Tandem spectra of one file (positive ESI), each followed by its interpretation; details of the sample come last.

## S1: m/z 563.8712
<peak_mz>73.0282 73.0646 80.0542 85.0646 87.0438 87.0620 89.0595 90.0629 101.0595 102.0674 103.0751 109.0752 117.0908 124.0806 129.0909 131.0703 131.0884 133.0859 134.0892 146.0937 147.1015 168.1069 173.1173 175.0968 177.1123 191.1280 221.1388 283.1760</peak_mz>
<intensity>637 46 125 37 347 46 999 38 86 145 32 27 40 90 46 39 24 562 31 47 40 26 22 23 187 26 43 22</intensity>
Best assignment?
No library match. No confident formula. Small ions: 101.0595 C5H9O2+, 89.0595 C4H9O2+, 87.0438 C4H7O2+, 73.0282 C3H5O2+. Commonly read as 89.0595 (polyethylene glycol unit), though other structures fit. tR 8.1 min.

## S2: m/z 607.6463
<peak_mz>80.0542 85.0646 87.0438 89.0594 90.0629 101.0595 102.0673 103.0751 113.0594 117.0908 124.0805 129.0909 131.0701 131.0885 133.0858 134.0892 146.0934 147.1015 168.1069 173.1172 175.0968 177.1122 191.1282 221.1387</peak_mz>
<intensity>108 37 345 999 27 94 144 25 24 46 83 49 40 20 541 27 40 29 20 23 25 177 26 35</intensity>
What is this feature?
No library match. No confident formula. Small ions: 101.0595 C5H9O2+, 89.0594 C4H9O2+, 87.0438 C4H7O2+. Commonly read as 89.0594 (polyethylene glycol unit), though other structures fit. tR 8.1 min.

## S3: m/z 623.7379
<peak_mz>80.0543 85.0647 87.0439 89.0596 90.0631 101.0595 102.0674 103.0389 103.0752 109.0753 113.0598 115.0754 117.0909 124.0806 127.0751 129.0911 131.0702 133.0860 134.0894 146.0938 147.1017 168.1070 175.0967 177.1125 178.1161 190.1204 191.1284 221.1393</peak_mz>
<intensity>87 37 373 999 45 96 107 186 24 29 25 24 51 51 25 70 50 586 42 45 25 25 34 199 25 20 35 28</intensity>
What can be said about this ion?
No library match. No confident formula. Small ions: 129.0911 C7H13O2+, 117.0909 C6H13O2+, 103.0389 C4H7O3+, 101.0595 C5H9O2+, 89.0596 C4H9O2+, 87.0439 C4H7O2+. Commonly read as 89.0596 (polyethylene glycol unit), though other structures fit. tR 8.1 min.

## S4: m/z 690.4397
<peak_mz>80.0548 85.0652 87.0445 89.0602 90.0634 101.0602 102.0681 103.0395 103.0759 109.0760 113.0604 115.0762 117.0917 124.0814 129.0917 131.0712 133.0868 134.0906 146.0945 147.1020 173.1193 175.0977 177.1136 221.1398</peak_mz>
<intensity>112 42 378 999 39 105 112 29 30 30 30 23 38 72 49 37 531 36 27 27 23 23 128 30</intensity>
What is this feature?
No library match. No confident formula. Small ions: 101.0602 C5H9O2+, 89.0602 C4H9O2+, 87.0445 C4H7O2+. Commonly read as 89.0602 (polyethylene glycol unit), though other structures fit. tR 8.1 min.

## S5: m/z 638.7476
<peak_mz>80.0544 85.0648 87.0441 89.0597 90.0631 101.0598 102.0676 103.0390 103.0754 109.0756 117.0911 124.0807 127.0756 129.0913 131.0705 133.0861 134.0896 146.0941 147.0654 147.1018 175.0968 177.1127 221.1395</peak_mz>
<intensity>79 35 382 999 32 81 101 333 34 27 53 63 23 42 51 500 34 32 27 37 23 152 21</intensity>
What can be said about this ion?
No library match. No confident formula. Small ions: 131.0705 C6H11O3+, 117.0911 C6H13O2+, 103.0390 C4H7O3+, 101.0598 C5H9O2+, 89.0597 C4H9O2+, 87.0441 C4H7O2+. Commonly read as 89.0597 (polyethylene glycol unit), though other structures fit. tR 8.1 min.

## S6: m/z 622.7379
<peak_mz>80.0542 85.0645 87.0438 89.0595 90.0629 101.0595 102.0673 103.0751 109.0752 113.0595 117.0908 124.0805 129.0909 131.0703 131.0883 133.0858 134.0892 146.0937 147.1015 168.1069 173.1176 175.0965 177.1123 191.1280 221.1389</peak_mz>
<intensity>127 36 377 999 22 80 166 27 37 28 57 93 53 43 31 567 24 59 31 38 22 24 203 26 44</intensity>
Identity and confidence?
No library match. No confident formula. Small ions: 129.0909 C7H13O2+, 117.0908 C6H13O2+, 101.0595 C5H9O2+, 89.0595 C4H9O2+, 87.0438 C4H7O2+. Commonly read as 89.0595 (polyethylene glycol unit), though other structures fit. tR 8.1 min.

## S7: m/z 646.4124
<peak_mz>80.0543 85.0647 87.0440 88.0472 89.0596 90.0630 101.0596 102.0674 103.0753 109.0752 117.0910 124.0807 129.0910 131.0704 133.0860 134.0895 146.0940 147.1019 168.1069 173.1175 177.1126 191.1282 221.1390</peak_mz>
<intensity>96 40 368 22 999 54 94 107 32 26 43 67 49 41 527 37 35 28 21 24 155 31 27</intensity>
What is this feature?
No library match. No confident formula. Small ions: 101.0596 C5H9O2+, 89.0596 C4H9O2+, 87.0440 C4H7O2+. Commonly read as 89.0596 (polyethylene glycol unit), though other structures fit. tR 8.1 min.

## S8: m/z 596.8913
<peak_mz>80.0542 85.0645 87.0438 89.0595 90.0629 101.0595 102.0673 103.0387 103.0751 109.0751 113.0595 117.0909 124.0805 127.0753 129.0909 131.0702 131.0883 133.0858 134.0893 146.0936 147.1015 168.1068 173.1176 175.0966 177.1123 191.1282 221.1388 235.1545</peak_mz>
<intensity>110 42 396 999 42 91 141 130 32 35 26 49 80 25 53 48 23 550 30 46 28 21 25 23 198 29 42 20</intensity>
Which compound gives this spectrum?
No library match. No confident formula. Small ions: 129.0909 C7H13O2+, 103.0387 C4H7O3+, 101.0595 C5H9O2+, 89.0595 C4H9O2+, 87.0438 C4H7O2+. Commonly read as 89.0595 (polyethylene glycol unit), though other structures fit. tR 8.1 min.

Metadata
Organism: Burkholderia
Instrument: Orbitrap ID-X
Extract: XAD resin
Method: Orbitrap ID-X LC-MS/MS
Medium: M9
Study: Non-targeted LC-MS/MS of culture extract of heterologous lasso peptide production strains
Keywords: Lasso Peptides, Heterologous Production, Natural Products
